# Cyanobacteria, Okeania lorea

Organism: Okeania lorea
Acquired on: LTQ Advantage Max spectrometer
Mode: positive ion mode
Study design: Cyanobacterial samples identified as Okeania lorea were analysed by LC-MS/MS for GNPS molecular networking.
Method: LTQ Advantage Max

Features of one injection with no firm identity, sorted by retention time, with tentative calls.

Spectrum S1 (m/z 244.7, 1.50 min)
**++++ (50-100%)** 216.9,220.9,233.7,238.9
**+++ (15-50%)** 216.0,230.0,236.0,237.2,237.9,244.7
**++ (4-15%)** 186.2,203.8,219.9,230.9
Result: Likely inorganic or metal-containing ion. Estimated probability 0.65.

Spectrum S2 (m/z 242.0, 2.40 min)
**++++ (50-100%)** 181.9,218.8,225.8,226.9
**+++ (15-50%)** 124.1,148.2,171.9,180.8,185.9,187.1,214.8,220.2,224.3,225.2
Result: Likely inorganic or metal-containing ion. Estimated probability 0.65.
